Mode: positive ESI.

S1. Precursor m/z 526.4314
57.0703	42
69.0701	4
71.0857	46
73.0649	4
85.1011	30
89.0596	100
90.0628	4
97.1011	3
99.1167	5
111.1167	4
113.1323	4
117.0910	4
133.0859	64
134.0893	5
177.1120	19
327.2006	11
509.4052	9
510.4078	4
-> [M+NH4]+ of C27H56O8; a weak lead is CCCCCCCCCCCCCOCCOCCOCCOCCOCCOCCOCCO or something close to it. Likely class: Organooxygen compounds. RT 325 s.
Peaks:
- m/z 509.4052 C27H57O8+ (NH3 lost)
- m/z 327.2006 C14H31O8+
- m/z 113.1323 C8H17+
- m/z 99.1167 C7H15+
- m/z 85.1011 C6H13+
- m/z 71.0857 C5H11+
- m/z 69.0701 C5H9+
- m/z 57.0703 C4H9+
Chance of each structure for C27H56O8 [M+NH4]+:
- CCCCCCCCCCCCCOCCOCCOCCOCCOCCOCCOCCO (0.68)
- CC(C)CCCCCCCCCCOCCOCCOCCOCCOCCOCCOCCO (0.04)
- none of these (0.28)

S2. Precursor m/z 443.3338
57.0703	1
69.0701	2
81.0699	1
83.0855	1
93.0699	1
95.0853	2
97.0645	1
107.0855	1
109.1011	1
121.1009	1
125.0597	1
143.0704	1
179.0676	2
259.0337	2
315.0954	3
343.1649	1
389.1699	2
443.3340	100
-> Best ion formula, uncertain: C23H48NaO6+. Another ion of the same compound would help confirm this. RT 326 s.
Peaks:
- m/z 443.3340 precursor
- m/z 143.0704 C7H11O3+
- m/z 125.0597 C7H9O2+
- m/z 121.1009 C9H13+
- m/z 109.1011 C8H13+
- m/z 107.0855 C8H11+
- m/z 97.0645 C6H9O+
- m/z 95.0853 C7H11+
- m/z 93.0699 C7H9+
- m/z 83.0855 C6H11+
- m/z 81.0699 C6H9+
- m/z 69.0701 C5H9+
- m/z 57.0703 C4H9+

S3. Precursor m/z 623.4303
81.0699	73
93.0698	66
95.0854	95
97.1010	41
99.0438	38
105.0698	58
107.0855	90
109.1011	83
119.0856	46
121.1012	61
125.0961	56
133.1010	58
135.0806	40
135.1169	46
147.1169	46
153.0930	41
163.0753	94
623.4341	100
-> Small ions: 147.1169 C11H15+, 135.1169 C10H15+, 121.1012 C9H13+, 119.0856 C9H11+, 107.0855 C8H11+, 105.0698 C8H9+, 97.1010 C7H13+, 93.0698 C7H9+, 81.0699 C6H9+. Tentative formulas, best first: C39H59O6+ (96% of fragment height). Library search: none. RT 326 s.

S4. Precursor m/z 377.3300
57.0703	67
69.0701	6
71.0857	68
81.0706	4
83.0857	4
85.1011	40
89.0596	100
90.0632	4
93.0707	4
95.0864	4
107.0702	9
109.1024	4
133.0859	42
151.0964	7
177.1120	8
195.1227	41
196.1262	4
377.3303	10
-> C21H45O5+; most likely C21H44O5 as [M+H]+. No structure assigned. RT 326 s.
Peaks:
- m/z 377.3303 precursor
- m/z 195.1227 C8H19O5+
- m/z 151.0964 C6H15O4+
- m/z 107.0702 C4H11O3+
- m/z 85.1011 C6H13+
- m/z 83.0857 C6H11+
- m/z 71.0857 C5H11+
- m/z 69.0701 C5H9+
- m/z 57.0703 C4H9+
Chance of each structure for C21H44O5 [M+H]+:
- 2-[2-[2-(2-tridecoxyethoxy)ethoxy]ethoxy]ethanol, CCCCCCCCCCCCCOCCOCCOCCOCCO (0.44)
- none of these (0.56)

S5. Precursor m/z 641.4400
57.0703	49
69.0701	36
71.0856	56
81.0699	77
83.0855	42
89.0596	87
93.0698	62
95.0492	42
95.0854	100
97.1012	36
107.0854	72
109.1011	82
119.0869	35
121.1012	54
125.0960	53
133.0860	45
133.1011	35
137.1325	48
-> Small ions: 137.1325 C10H17+, 121.1012 C9H13+, 109.1011 C8H13+, 97.1012 C7H13+, 95.0854 C7H11+, 93.0698 C7H9+, 89.0596 C4H9O2+, 83.0855 C6H11+, 81.0699 C6H9+, 71.0856 C5H11+, 69.0701 C5H9+, 57.0703 C4H9+. Commonly read as 89.0596 (polyethylene glycol unit), though other structures fit. No confident formula. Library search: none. RT 327 s.

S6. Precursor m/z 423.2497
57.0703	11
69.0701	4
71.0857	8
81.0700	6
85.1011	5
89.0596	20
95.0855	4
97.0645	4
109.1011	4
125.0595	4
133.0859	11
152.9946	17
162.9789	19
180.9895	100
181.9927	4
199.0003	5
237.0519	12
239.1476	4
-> [M+H]+ of C20H39O7P; best candidate, uncertain: dibutyl 2-dibutoxyphosphorylbutanedioate, CCCCOC(=O)CC(C(=O)OCCCC)P(=O)(OCCCC)OCCCC. RT 327 s.
Peaks:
- m/z 237.0519 C8H14O6P+
- m/z 199.0003 C4H8O7P+
- m/z 180.9895 C4H6O6P+
- m/z 162.9789 C4H4O5P+
- m/z 152.9946 C3H6O5P+
- m/z 133.0859 C6H13O3+
- m/z 97.0645 C6H9O+
- m/z 95.0855 C7H11+
- m/z 89.0596 C4H9O2+
- m/z 85.1011 C6H13+
- m/z 81.0700 C6H9+
- m/z 71.0857 C5H11+
- m/z 69.0701 C5H9+
- m/z 57.0703 C4H9+
Chance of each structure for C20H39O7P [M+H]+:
- dibutyl 2-dibutoxyphosphorylbutanedioate, CCCCOC(=O)CC(C(=O)OCCCC)P(=O)(OCCCC)OCCCC (0.51)
- none of these (0.49)

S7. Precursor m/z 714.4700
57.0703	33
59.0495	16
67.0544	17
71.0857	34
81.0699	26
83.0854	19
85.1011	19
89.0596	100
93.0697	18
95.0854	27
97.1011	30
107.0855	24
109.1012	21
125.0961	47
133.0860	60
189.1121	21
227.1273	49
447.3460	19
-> Small ions: 109.1012 C8H13+, 107.0855 C8H11+, 97.1011 C7H13+, 95.0854 C7H11+, 89.0596 C4H9O2+, 85.1011 C6H13+, 83.0854 C6H11+, 81.0699 C6H9+, 71.0857 C5H11+, 67.0544 C5H7+, 59.0495 C3H7O+, 57.0703 C4H9+. Commonly read as 89.0596 (polyethylene glycol unit), though other structures fit. Tentative formulas, best first: C38H69NO9P+ (100% of fragment height). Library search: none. RT 327 s.

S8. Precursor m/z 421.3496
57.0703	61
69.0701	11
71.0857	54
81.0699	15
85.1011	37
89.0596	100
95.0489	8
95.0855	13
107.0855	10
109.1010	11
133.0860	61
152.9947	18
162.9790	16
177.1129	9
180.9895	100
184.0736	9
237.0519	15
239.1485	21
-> C23H49O6+; most likely C23H48O6 as [M+H]+. No structure assigned. Likely class: Organooxygen compounds. RT 327 s.
Peaks:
- m/z 239.1485 C10H23O6+
- m/z 109.1010 C8H13+
- m/z 107.0855 C8H11+
- m/z 95.0855 C7H11+
- m/z 95.0489 C6H7O+
- m/z 85.1011 C6H13+
- m/z 81.0699 C6H9+
- m/z 71.0857 C5H11+
- m/z 69.0701 C5H9+
- m/z 57.0703 C4H9+
Chance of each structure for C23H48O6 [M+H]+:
- 2-[2-[2-[2-(2-tridecoxyethoxy)ethoxy]ethoxy]ethoxy]ethanol, CCCCCCCCCCCCCOCCOCCOCCOCCOCCO (0.30)
- none of these (0.70)

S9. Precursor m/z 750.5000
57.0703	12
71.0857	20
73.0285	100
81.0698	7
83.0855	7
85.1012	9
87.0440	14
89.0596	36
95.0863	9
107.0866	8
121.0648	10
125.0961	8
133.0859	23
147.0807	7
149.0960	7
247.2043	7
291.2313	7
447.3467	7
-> C38H72NO13+; most likely C38H68O13 as [M+NH4]+. No structure assigned. Likely class: Phenol ethers. RT 327 s.
Peaks:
- m/z 291.2313 C19H31O2+
- m/z 247.2043 C17H27O+
- m/z 149.0960 C10H13O+
- m/z 147.0807 C10H11O+
- m/z 133.0859 C6H13O3+
- m/z 121.0648 C8H9O+
- m/z 107.0866 C8H11+
- m/z 95.0863 C7H11+
- m/z 89.0596 C4H9O2+
- m/z 87.0440 C4H7O2+
- m/z 85.1012 C6H13+
- m/z 83.0855 C6H11+
- m/z 81.0698 C6H9+
- m/z 73.0285 C3H5O2+
- m/z 71.0857 C5H11+
- m/z 57.0703 C4H9+
Chance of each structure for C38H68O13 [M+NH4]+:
- CCCCCCCCCc1ccc(OCCOCCOCCOCCOCCOCCOCCOCCOCCOCCOCCC(=O)O)cc1 (0.13)
- CCCCCCCCCc1ccc(OCCOCCOCCOCCOCCOCCOCCOCCOCCOCCOCC(=O)OC)cc1 (0.10)
- CCCCCCCCCc1ccc(OCCOCCOCCOCCOCCOCCOCCOCCOCCOCCOCCOC=O)cc1 (in silico) (0.10)
- none of these (0.67)

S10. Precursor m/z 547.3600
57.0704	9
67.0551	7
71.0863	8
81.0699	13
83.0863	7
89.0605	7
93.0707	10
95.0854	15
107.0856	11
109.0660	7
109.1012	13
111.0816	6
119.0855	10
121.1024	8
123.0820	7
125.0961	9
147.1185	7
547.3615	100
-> C30H52NaO7+; most likely C30H52O7 as [M+Na]+. No structure assigned. A better scan would help confirm this. RT 328 s.
Peaks:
- m/z 547.3615 precursor
- m/z 121.1024 C9H13+
- m/z 119.0855 C9H11+
- m/z 111.0816 C7H11O+
- m/z 109.1012 C8H13+
- m/z 109.0660 C7H9O+
- m/z 107.0856 C8H11+
- m/z 95.0854 C7H11+
- m/z 93.0707 C7H9+
- m/z 83.0863 C6H11+
- m/z 81.0699 C6H9+
- m/z 71.0863 C5H11+
- m/z 67.0551 C5H7+
- m/z 57.0704 C4H9+

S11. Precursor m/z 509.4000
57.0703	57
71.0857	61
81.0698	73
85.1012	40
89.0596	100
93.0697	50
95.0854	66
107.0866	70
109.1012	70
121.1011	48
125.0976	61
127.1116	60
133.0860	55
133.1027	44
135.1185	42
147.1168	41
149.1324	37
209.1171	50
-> Best ion formula, uncertain: C27H57O8+. Another ion of the same compound would help confirm this. RT 328 s.
Peaks:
- m/z 209.1171 C12H17O3+
- m/z 149.1324 C11H17+
- m/z 147.1168 C11H15+
- m/z 127.1116 C8H15O+
- m/z 121.1011 C9H13+
- m/z 109.1012 C8H13+
- m/z 107.0866 C8H11+
- m/z 95.0854 C7H11+
- m/z 93.0697 C7H9+
- m/z 85.1012 C6H13+
- m/z 81.0698 C6H9+
- m/z 71.0857 C5H11+
- m/z 57.0703 C4H9+

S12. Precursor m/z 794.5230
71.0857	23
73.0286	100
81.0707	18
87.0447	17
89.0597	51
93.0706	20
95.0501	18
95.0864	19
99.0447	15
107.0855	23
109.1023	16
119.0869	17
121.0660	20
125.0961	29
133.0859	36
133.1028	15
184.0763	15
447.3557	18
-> C40H76NO14+; most likely C40H72O14 as [M+NH4]+. No structure assigned. A better scan would help confirm this. RT 328 s.
Peaks:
- m/z 184.0763 C12H10NO+
- m/z 133.0859 C6H13O3+
- m/z 121.0660 C8H9O+
- m/z 119.0869 C9H11+
- m/z 109.1023 C8H13+
- m/z 107.0855 C8H11+
- m/z 99.0447 C5H7O2+
- m/z 95.0864 C7H11+
- m/z 95.0501 C6H7O+
- m/z 93.0706 C7H9+
- m/z 89.0597 C4H9O2+
- m/z 87.0447 C4H7O2+
- m/z 81.0707 C6H9+
- m/z 73.0286 C3H5O2+
- m/z 71.0857 C5H11+
Chance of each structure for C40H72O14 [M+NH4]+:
- CCCCCCCCCc1ccc(OCCOCCOCCOCCOCCOCCOCCOCCOCCOCCOCCOCC(=O)OC)cc1 (0.08)
- CCCCCCCCCc1ccc(OCCOCCOCCOCCOCCOCCOCCOCCOCCOCCOCCOCCC(=O)O)cc1 (0.07)
- CCCCCCCCCc1ccc(OCCOCCOCCOCCOCCOCCOCCOCCOCCOCCOCCOCCOC=O)cc1 (in silico) (0.05)
- none of these (0.80)

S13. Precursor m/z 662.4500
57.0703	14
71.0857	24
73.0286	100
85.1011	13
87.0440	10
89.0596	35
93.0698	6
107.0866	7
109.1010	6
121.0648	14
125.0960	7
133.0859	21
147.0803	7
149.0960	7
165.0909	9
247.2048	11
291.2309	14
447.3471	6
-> C34H64NO11+; most likely C34H60O11 as [M+NH4]+. No structure assigned. Likely class: Benzene and substituted derivatives. RT 328 s.
Peaks:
- m/z 291.2309 C19H31O2+
- m/z 247.2048 C17H27O+
- m/z 165.0909 C10H13O2+
- m/z 149.0960 C10H13O+
- m/z 147.0803 C10H11O+
- m/z 133.0859 C6H13O3+
- m/z 121.0648 C8H9O+
- m/z 109.1010 C8H13+
- m/z 107.0866 C8H11+
- m/z 93.0698 C7H9+
- m/z 89.0596 C4H9O2+
- m/z 87.0440 C4H7O2+
- m/z 85.1011 C6H13+
- m/z 73.0286 C3H5O2+
- m/z 71.0857 C5H11+
- m/z 57.0703 C4H9+
Chance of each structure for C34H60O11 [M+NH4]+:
- CCCCCCCCCc1ccc(OCCOCCOCCOCCOCCOCCOCCOCCOCCOC=O)cc1 (in silico) (0.14)
- CCCCCCCCCc1ccc(OCCOCCOCCOCCOCCOCCOCCOCCOCCC(=O)O)cc1 (0.13)
- CCCCCCCCCc1ccc(OCCOCCOCCOCCOCCOCCOCCOCCOCC(=O)OC)cc1 (0.05)
- none of these (0.68)

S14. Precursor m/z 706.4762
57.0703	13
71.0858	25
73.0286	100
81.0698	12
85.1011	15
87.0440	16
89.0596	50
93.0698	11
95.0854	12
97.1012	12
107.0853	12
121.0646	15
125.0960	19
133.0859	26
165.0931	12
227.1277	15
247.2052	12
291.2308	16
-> C36H68NO12+; most likely C36H64O12 as [M+NH4]+. No structure assigned. RT 328 s.
Peaks:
- m/z 291.2308 C19H31O2+
- m/z 247.2052 C17H27O+
- m/z 227.1277 C12H19O4+
- m/z 133.0859 C6H13O3+
- m/z 121.0646 C8H9O+
- m/z 107.0853 C8H11+
- m/z 97.1012 C7H13+
- m/z 95.0854 C7H11+
- m/z 93.0698 C7H9+
- m/z 89.0596 C4H9O2+
- m/z 87.0440 C4H7O2+
- m/z 85.1011 C6H13+
- m/z 81.0698 C6H9+
- m/z 73.0286 C3H5O2+
- m/z 71.0858 C5H11+
- m/z 57.0703 C4H9+
Chance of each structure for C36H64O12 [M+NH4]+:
- CCCCCCCCCc1ccc(OCCOCCOCCOCCOCCOCCOCCOCCOCCOCCOC=O)cc1 (in silico) (0.15)
- CCCCCCCCCc1ccc(OCCOCCOCCOCCOCCOCCOCCOCCOCCOCC(=O)OC)cc1 (0.08)
- CCCCCCCCCc1ccc(OCCOCCOCCOCCOCCOCCOCCOCCOCCOCCC(=O)O)cc1 (0.07)
- none of these (0.70)

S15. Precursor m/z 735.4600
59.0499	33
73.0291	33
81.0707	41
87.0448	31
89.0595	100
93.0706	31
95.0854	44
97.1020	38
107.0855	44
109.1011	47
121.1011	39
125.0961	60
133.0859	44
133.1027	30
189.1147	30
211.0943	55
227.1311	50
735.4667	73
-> Best ion formula, uncertain: C39H68NaO11+. RT 328 s.
Peaks:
- m/z 735.4667 precursor
- m/z 211.0943 C9H16NaO4+
- m/z 121.1011 C9H13+
- m/z 109.1011 C8H13+
- m/z 107.0855 C8H11+
- m/z 97.1020 C7H13+
- m/z 95.0854 C7H11+
- m/z 93.0706 C7H9+
- m/z 87.0448 C4H7O2+
- m/z 81.0707 C6H9+
- m/z 73.0291 C3H5O2+
- m/z 59.0499 C3H7O+

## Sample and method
Species: Homo sapiens
MS platform: Q Exactive
Preparation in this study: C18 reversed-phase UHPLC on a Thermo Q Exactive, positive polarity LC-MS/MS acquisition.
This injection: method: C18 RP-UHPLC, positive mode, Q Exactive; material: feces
Study: ONR HumanStudy
Tags: Sleep
